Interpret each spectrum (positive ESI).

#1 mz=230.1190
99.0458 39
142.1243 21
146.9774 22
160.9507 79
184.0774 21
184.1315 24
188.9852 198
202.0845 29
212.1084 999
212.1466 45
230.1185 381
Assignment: Ranked ion formulas (unconfirmed): C14H16NO2+ 0.85. Top candidate: [M+H]+ of C14H15NO2. Mass differences fit H2O to 212.1084. tR 12.9 min.

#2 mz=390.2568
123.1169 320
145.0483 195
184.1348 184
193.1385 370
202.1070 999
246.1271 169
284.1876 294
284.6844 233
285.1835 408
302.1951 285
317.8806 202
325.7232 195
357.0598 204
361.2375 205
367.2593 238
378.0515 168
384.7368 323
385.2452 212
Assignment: By mass alone: 123.1169 C9H15+. tR 12.7 min.

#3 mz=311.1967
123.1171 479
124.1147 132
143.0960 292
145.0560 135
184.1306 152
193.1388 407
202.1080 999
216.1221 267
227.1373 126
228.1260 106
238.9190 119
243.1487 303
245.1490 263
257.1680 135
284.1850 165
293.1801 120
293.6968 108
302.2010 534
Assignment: Mass differences fit HCN to 284.1850. By mass alone: 123.1171 C9H15+. tR 12.9 min.

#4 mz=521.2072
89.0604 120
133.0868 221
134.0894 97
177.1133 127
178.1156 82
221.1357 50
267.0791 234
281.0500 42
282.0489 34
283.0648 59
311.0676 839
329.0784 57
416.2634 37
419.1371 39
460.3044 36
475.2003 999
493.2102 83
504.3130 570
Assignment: Mass differences fit CH2O2 to 475.2003. By mass alone: 89.0604 C4H9O2+. tR 12.8 min.

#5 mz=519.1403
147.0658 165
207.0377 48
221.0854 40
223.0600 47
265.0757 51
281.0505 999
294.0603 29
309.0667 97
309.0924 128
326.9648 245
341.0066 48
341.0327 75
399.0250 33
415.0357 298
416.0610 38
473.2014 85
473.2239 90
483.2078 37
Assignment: Likely siloxane background ion. (p = 0.95). tR 12.7 min.

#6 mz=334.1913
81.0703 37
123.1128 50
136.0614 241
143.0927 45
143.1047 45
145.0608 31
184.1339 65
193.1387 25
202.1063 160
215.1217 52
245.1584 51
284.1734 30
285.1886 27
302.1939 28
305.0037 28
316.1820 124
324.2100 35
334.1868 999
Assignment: Mass differences fit H2O to 316.1820. By mass alone: 81.0703 C6H9+. tR 12.6 min.

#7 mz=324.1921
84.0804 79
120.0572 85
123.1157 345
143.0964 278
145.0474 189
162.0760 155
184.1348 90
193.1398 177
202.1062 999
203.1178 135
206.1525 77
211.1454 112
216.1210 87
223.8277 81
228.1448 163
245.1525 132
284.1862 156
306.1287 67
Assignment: Ranked ion formulas (unconfirmed): C16H26N3O4+ 0.20. By mass alone: 84.0804 C5H10N+. tR 12.7 min.

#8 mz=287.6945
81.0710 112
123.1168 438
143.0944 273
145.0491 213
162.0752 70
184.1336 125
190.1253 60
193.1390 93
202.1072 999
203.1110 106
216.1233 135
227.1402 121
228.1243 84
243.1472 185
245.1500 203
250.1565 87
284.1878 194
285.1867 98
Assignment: By mass alone: 81.0710 C6H9+. tR 12.9 min.

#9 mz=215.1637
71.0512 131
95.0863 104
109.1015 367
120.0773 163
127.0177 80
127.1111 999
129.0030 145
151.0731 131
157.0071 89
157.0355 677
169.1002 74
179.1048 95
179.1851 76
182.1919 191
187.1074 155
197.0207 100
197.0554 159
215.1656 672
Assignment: C12H23O3+; most likely C12H22O3 as [M+H]+. No structure assigned. (p = 0.80). tR 12.7 min.
Peak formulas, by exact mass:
  m/z 95.0863 C7H11+ loss of C5H12O3
  m/z 109.1015 C8H13+ loss of C4H10O3
  m/z 127.1111 C8H15O+ loss of C4H8O2
  m/z 215.1656 C12H23O3+ precursor

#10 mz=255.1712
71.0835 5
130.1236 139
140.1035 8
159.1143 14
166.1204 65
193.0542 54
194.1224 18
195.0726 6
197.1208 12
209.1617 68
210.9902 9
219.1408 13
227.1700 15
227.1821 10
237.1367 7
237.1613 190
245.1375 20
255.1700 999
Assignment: Mass differences fit H2O to 237.1613. By mass alone: 130.1236 C7H16NO+. tR 12.9 min.

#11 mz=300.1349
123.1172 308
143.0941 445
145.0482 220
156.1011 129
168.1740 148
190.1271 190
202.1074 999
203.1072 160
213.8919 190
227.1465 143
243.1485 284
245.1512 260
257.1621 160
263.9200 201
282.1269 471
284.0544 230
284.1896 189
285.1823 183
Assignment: Tentative composition C16H18N3O3+. A better scan would help confirm this. tR 12.7 min.

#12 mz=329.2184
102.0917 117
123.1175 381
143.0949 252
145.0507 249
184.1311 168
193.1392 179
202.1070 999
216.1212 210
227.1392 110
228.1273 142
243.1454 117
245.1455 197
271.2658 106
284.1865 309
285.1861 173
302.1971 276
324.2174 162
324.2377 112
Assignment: Ranked ion formulas (unconfirmed): C15H29N4O4+ 0.10. By mass alone: 123.1175 C9H15+. tR 12.7 min.

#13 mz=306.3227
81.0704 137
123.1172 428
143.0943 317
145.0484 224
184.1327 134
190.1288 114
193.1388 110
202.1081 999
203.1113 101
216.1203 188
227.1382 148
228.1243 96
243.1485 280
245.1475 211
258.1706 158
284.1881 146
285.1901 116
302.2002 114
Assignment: By mass alone: 81.0704 C6H9+. tR 12.9 min.

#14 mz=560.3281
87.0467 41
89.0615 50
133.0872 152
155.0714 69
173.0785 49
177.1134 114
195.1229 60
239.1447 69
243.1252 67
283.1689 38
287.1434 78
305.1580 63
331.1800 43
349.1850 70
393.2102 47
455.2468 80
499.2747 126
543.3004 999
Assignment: Tentative composition C24H50NO13+. Another ion of the same compound would help confirm this. (p = 0.68). tR 12.8 min.
Peak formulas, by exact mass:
  m/z 133.0872 C6H13O3+
  m/z 155.0714 C8H11O3+
  m/z 177.1134 C8H17O4+
  m/z 195.1229 C8H19O5+
  m/z 239.1447 C17H19O+
  m/z 287.1434 C21H19O+
  m/z 305.1580 C14H25O7+
  m/z 455.2468 C20H39O11+ loss of C4H11NO2
  m/z 499.2747 C22H43O12+ loss of C2H7NO
  m/z 543.3004 C24H47O13+ loss of NH3

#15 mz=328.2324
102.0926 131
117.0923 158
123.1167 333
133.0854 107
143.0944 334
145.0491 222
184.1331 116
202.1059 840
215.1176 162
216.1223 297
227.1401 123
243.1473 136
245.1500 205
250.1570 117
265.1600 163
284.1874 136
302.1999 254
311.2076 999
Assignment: Composition C14H34NO7+; not identified further. A better scan would help confirm this. tR 12.8 min.

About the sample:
Source: Aspergillus sydowii
Acquired on: TripleTOF 5600
Time: 4 days
Material: culture supernatant
Strain: EXF-12860
Method: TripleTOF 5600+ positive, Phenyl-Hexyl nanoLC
Treatment: 1 M NaCl (optimal)
Study: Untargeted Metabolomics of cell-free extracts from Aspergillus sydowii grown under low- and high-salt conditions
